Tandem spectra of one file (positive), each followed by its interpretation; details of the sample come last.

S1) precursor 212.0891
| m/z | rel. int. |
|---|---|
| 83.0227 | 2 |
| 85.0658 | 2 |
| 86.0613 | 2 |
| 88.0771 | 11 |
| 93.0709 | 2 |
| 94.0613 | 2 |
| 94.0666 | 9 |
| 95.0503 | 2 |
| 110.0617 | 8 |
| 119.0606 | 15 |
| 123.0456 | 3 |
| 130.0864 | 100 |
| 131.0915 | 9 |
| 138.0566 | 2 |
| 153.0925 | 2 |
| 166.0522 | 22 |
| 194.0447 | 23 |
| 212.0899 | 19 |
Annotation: Tentative composition C8H15NNaO4+. Class: Carboxylic acids and derivatives. It comes off at 2.0 min.
Annotated peaks: 88.0771 C4H10NO+ | 130.0864 C6H12NO2+ (loss of C2H3NaO2) | 212.0899 C8H15NNaO4+ precursor
Ranked candidates for C8H15NO4 [M+Na]+: CC(=O)OCCN(CCO)C(C)=O (in silico) (0.14) | not listed (0.86)

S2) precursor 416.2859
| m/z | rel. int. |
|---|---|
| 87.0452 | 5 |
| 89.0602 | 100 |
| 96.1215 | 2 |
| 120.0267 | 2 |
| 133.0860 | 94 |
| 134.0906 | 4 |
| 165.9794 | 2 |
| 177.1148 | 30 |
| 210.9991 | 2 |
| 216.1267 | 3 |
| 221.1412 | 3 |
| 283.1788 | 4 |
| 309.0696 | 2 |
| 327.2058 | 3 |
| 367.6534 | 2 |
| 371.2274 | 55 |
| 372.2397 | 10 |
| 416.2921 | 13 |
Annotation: Tentative composition C18H42NO9+. It comes off at 2.0 min.
Annotated peaks: 87.0452 C4H7O2+ | 89.0602 C4H9O2+ | 133.0860 C6H13O3+ | 177.1148 C11H15NO+• | 371.2274 C16H35O9+ (loss of C2H7N)

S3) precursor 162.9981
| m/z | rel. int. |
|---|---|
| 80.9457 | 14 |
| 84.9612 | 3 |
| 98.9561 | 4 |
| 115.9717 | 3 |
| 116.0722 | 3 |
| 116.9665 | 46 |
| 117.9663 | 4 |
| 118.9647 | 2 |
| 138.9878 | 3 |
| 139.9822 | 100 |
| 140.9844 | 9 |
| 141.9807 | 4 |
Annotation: Reads as inorganic or metal-containing ion. It comes off at 2.0 min.

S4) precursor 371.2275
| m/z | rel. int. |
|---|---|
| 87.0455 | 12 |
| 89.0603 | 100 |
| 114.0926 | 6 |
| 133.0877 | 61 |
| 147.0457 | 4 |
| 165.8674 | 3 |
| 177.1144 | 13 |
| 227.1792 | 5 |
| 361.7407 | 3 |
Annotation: [M+H]+ of C16H34O9; a weak lead is Octaethylene glycol, OCCOCCOCCOCCOCCOCCOCCOCCO or something close to it. Another ion of the same compound would help confirm this. It comes off at 2.0 min.
Annotated peaks: 87.0455 C4H7O2+ | 89.0603 C4H9O2+ | 147.0457 C9H7O2+

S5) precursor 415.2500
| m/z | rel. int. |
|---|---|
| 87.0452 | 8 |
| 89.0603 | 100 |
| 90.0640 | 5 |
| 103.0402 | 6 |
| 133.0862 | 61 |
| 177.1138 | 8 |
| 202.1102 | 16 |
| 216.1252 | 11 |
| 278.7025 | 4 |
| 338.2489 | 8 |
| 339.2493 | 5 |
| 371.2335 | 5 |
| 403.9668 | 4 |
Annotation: Low-mass fragments fit 103.0402 C4H7O3+, 89.0603 C4H9O2+, 87.0452 C4H7O2+. Often a marker: 89.0603 (polyethylene glycol unit); isomers are possible. It comes off at 2.1 min.

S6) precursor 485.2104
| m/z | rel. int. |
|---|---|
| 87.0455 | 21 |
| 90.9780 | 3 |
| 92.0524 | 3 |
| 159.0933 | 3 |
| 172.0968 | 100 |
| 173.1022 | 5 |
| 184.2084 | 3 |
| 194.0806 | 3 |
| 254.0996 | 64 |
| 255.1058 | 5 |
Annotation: Tentative composition C20H34N2NaO10+. Class: Carboxylic acids and derivatives. It comes off at 2.1 min.
Annotated peaks: 172.0968 C8H14NO3+ | 254.0996 C10H17NNaO5+

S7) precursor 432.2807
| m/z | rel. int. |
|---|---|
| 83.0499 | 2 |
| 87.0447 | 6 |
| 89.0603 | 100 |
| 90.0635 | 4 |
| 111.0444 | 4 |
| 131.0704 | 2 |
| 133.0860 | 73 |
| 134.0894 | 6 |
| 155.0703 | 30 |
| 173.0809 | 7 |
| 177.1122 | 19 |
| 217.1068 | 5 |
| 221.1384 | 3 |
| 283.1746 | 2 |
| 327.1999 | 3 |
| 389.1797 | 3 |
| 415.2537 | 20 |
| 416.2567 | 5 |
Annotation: Likely Nonaethylene glycol, OCCOCCOCCOCCOCCOCCOCCOCCOCCO (C18H38O10, [M+NH4]+). Class: Organooxygen compounds. It comes off at 2.1 min.
Annotated peaks: 87.0447 C4H7O2+ | 89.0603 C4H9O2+ | 111.0444 C6H7O2+ | 133.0860 C6H13O3+ | 155.0703 C8H11O3+ | 173.0809 C8H13O4+ | 177.1122 C8H17O4+ | 217.1068 C10H17O5+ | 415.2537 C18H39O10+ (loss of NH3)
Ranked candidates for C18H38O10 [M+NH4]+: Nonaethylene glycol, OCCOCCOCCOCCOCCOCCOCCOCCOCCO (0.86) | not listed (0.14)

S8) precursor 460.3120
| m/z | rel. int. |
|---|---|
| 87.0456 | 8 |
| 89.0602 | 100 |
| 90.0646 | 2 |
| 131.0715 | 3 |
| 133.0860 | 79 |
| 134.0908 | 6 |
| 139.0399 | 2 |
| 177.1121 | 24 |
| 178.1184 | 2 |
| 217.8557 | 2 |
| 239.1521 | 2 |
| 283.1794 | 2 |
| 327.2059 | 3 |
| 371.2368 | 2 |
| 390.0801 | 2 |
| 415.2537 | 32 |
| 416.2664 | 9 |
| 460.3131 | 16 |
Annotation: Tentatively PEG-10EO, CCOCCOCCOCCOCCOCCOCCOCCOCCOCCO (C20H42O10, [M+NH4]+). Class: Organooxygen compounds. It comes off at 2.1 min.
Annotated peaks: 89.0602 C4H9O2+ | 133.0860 C6H13O3+ | 177.1121 C8H17O4+ | 415.2537 C18H39O10+ (loss of C2H7N) | 460.3131 C20H46NO10+ precursor
Ranked candidates for C20H42O10 [M+NH4]+: PEG-10EO, CCOCCOCCOCCOCCOCCOCCOCCOCCOCCO (0.55) | not listed (0.45)

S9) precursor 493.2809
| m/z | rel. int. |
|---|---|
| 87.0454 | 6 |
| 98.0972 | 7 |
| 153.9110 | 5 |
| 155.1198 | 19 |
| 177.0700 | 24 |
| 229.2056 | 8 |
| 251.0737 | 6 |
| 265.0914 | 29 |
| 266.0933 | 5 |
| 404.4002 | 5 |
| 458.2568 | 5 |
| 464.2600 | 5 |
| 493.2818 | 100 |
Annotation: [M+H]+ of C28H36N4O4; a weak lead is O=C1C2c3cc(ccc3OC2c2ccc(O)cc2)C2CC(O)=NCCCN1CCCCNCCCN2 or something close to it. A better scan would help confirm this. It comes off at 2.2 min.
Annotated peaks: 87.0454 C4H7O2+ | 98.0972 C6H12N+ | 177.0700 C14H9+ | 265.0914 C20H11N+• | 493.2818 C28H37N4O4+ precursor
Ranked candidates for C28H36N4O4 [M+H]+: O=C1C2c3cc(ccc3OC2c2ccc(O)cc2)C2CC(O)=NCCCN1CCCCNCCCN2 (0.31) | O=C1CC2NCCCNCCCCN(CCCN1)C(=O)C=Cc1ccc(O)c(c1)Oc1ccc2cc1 (0.11) | O=C1CC2NCCCNCCCCN(CCCN1)C(=O)C1c3c(cccc32)OC1c1ccc(O)cc1 (0.10) | O=C1CC2NCCCCNCCCN(CCCN1)C(=O)C1c3cc2ccc3OC1c1ccc(O)cc1 (0.05) | not listed (0.43)

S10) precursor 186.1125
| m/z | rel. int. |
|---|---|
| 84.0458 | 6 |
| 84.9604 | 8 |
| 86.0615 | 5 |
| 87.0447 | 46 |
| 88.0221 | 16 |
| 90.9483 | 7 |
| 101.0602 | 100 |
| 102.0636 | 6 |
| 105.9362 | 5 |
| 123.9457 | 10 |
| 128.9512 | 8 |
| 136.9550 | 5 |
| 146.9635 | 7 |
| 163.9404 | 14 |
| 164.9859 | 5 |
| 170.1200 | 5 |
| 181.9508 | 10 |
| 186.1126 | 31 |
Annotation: Tentative composition C9H16NO3+. It comes off at 2.2 min.
Annotated peaks: 84.0458 C4H6NO+ | 86.0615 C4H8NO+ | 87.0447 C4H7O2+ (loss of C5H9NO) | 101.0602 C5H9O2+ (loss of C4H7NO) | 186.1126 C9H16NO3+ precursor

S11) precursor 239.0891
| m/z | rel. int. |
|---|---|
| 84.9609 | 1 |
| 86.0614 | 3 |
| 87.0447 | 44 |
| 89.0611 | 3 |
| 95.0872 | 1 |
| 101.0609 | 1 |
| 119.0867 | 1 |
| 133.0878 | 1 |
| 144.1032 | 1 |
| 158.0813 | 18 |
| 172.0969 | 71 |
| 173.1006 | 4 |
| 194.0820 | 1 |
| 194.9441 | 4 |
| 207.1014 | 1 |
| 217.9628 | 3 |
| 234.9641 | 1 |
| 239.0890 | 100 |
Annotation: The ion is C10H16NaO5+. Another ion of the same compound would help confirm this. It comes off at 2.2 min.

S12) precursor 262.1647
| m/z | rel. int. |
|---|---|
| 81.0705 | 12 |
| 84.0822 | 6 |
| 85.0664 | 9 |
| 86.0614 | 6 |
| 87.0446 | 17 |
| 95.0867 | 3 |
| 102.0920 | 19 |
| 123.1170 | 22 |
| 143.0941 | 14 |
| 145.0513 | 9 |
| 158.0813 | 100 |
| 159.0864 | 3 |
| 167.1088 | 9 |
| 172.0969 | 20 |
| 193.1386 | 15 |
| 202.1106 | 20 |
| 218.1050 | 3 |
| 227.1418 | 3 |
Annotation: Tentative composition C12H24NO5+. It comes off at 2.2 min.
Annotated peaks: 81.0705 C6H9+ | 84.0822 C5H10N+ | 86.0614 C4H8NO+ | 87.0446 C4H7O2+ | 102.0920 C5H12NO+ | 123.1170 C9H15+ | 158.0813 C7H12NO3+ | 172.0969 C8H14NO3+ (loss of C4H10O2)

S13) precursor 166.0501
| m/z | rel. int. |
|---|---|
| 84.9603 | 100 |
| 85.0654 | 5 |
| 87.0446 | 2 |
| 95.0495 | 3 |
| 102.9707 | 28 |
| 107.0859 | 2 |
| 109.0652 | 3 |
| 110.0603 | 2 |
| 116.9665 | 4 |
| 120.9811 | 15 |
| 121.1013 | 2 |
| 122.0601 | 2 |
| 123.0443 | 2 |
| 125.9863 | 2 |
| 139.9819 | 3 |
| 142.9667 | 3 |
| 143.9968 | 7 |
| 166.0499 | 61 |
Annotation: Probably not a sample metabolite as such: calcium adduct ion, CaC2H12N3O3+. It comes off at 2.2 min.

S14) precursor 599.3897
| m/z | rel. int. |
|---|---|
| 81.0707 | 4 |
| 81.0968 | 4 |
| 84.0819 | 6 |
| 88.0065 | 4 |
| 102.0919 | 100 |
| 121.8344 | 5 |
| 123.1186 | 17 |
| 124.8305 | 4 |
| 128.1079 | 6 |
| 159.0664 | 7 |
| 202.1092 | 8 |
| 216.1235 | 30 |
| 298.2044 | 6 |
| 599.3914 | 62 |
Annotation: Low-mass fragments fit 128.1079 C7H14NO+, 84.0819 C5H10N+. It comes off at 2.2 min.

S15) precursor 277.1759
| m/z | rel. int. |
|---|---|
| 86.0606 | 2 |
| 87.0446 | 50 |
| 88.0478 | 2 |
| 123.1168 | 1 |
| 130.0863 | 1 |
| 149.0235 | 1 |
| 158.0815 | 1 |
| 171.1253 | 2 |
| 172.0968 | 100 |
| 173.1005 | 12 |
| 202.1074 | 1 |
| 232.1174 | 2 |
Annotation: Tentative composition C12H25N2O5+. It comes off at 2.2 min.
Annotated peaks: 87.0446 C4H7O2+ | 172.0968 C8H14NO3+

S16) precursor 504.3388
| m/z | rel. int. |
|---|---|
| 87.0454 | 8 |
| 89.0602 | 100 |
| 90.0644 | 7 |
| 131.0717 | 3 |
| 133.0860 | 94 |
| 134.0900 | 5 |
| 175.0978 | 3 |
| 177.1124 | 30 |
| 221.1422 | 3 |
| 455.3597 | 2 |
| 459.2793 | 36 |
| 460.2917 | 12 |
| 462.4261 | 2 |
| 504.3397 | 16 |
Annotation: Tentatively CCOCCOCCOCCOCCOCCOCCOCCOCCOCCOCCO (C22H46O11, [M+NH4]+). Class: Organooxygen compounds. It comes off at 2.2 min.
Annotated peaks: 87.0454 C4H7O2+ | 89.0602 C4H9O2+ | 133.0860 C6H13O3+ | 177.1124 C8H17O4+ | 459.2793 C20H43O11+ (loss of C2H7N) | 504.3397 C22H50NO11+ precursor
Ranked candidates for C22H46O11 [M+NH4]+: CCOCCOCCOCCOCCOCCOCCOCCOCCOCCOCCO (0.63) | OCCOCCOCCOCCOCCCCOCCOCCOCCOCCOCCO (0.03) | not listed (0.34)

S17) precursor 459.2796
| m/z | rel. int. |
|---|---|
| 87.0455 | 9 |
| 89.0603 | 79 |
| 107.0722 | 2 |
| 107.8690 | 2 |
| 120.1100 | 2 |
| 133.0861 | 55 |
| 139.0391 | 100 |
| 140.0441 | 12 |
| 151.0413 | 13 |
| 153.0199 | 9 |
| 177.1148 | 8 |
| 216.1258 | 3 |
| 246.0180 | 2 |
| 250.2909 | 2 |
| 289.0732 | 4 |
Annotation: Tentatively decaethylene glycol, OCCOCCOCCOCCOCCOCCOCCOCCOCCOCCO (C20H42O11, [M+H]+). It comes off at 2.3 min.
Annotated peaks: 89.0603 C4H9O2+ | 133.0861 C6H13O3+ | 139.0391 C7H7O3+ | 153.0199 C7H5O4+
Ranked candidates for C20H42O11 [M+H]+: decaethylene glycol, OCCOCCOCCOCCOCCOCCOCCOCCOCCOCCO (0.59) | not listed (0.41)

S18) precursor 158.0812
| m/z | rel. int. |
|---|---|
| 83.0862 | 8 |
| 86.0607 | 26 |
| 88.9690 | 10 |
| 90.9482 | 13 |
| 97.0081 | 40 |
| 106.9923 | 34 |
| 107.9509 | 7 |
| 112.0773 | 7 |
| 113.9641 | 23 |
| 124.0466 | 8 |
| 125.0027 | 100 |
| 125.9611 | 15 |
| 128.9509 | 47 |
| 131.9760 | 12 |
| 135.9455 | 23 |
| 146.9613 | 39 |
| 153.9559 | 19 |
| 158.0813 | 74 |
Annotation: The ion is C7H12NO3+. Another ion of the same compound would help confirm this. Some main peaks are unassigned, so the spectrum may be mixed. It comes off at 2.3 min.

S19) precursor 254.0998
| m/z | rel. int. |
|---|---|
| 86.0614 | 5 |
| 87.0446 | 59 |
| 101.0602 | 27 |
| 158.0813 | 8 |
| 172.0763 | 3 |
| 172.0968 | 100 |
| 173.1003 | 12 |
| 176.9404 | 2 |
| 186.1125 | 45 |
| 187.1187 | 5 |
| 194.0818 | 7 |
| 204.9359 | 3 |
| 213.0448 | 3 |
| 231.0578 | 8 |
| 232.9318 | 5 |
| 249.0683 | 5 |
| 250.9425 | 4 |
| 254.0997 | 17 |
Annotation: Tentatively 2-[acetyl(2-acetyloxyethyl)amino]ethyl acetate, CC(=O)OCCN(CCOC(C)=O)C(C)=O (C10H17NO5, [M+Na]+). It comes off at 2.3 min.
Annotated peaks: 86.0614 C4H8NO+ | 87.0446 C4H7O2+ | 101.0602 C5H9O2+ | 158.0813 C7H12NO3+ (loss of C3H5NaO2) | 172.0968 C8H14NO3+ (loss of C2H3NaO2) | 186.1125 C9H16NO3+ (loss of CHNaO2) | 194.0818 C10H12NO3+ (loss of H5NaO2) | 254.0997 C10H17NNaO5+ precursor
Ranked candidates for C10H17NO5 [M+Na]+: 2-[acetyl(2-acetyloxyethyl)amino]ethyl acetate, CC(=O)OCCN(CCOC(C)=O)C(C)=O (0.63) | not listed (0.37)

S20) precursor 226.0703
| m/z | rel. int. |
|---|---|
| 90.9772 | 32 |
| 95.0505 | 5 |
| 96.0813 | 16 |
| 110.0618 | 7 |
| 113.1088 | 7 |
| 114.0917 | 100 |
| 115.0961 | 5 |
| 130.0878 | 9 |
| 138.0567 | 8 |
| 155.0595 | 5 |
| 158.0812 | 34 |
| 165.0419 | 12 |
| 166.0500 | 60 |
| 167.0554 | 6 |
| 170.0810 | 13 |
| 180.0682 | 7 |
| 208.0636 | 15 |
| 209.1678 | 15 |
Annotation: Tentative composition C10H12NO5+. It comes off at 2.3 min.

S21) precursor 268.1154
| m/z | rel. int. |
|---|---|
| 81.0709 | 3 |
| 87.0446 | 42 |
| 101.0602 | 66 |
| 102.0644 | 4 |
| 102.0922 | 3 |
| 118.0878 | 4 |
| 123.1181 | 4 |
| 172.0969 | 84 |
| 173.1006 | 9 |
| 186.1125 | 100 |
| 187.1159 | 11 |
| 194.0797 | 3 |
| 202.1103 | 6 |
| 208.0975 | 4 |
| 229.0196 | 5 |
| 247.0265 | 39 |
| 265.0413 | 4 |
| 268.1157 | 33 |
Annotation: Likely formula C11H19NO5 ([M+Na]+, ion C11H19NNaO5+). Class: Carboxylic acids and derivatives. Another ion of the same compound would help confirm this. It comes off at 2.3 min.
Annotated peaks: 87.0446 C4H7O2+ | 101.0602 C5H9O2+ | 172.0969 C8H14NO3+ (loss of C3H5NaO2) | 186.1125 C9H16NO3+ (loss of C2H3NaO2) | 208.0975 C11H14NO3+ (loss of H5NaO2) | 268.1157 C11H19NNaO5+ precursor

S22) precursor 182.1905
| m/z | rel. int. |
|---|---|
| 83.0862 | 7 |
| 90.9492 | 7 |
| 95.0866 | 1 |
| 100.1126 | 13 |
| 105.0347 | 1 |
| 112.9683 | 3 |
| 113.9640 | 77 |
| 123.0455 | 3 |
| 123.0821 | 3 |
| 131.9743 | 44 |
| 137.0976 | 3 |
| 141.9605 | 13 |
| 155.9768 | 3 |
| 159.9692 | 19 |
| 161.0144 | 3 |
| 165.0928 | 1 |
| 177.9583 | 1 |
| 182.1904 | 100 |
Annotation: The ion is C12H24N+. Some main peaks are unassigned, so the spectrum may be mixed. It comes off at 2.4 min.

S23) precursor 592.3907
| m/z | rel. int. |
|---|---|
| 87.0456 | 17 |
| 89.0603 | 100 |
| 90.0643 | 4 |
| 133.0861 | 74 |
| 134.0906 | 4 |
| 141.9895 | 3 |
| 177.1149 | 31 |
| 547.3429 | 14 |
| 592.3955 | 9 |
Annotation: Tentative composition C26H58NO13+. Class: Organooxygen compounds. It comes off at 2.4 min.
Annotated peaks: 89.0603 C4H9O2+ | 133.0861 C6H13O3+ | 177.1149 C11H15NO+• | 592.3955 C26H58NO13+ precursor

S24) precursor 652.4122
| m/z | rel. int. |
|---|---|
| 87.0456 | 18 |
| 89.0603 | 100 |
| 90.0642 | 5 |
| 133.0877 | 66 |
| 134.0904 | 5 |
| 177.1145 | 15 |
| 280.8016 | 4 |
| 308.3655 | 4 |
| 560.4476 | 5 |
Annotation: Likely HO-PEG14-OH, OCCOCCOCCOCCOCCOCCOCCOCCOCCOCCOCCOCCOCCOCCO (C28H58O15, [M+NH4]+). A better scan would help confirm this. It comes off at 2.5 min.
Annotated peaks: 89.0603 C4H9O2+ | 177.1145 C11H15NO+•
Ranked candidates for C28H58O15 [M+NH4]+: HO-PEG14-OH, OCCOCCOCCOCCOCCOCCOCCOCCOCCOCCOCCOCCOCCOCCO (0.71) | not listed (0.29)

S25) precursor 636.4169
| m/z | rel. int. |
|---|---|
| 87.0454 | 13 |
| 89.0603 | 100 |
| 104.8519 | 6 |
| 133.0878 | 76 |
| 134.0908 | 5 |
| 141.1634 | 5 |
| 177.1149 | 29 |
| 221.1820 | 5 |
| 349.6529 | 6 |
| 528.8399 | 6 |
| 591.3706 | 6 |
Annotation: Low-mass fragments fit 89.0603 C4H9O2+, 87.0454 C4H7O2+. Often a marker: 89.0603 (polyethylene glycol unit); isomers are possible. It comes off at 2.5 min.

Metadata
MS platform: Q-Exactive
Study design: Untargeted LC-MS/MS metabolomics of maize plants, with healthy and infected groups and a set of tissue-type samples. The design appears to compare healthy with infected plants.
Method: Q-Exactive LC-MS/MS
Run type: blank
Title: 3D-Maize I
Accession: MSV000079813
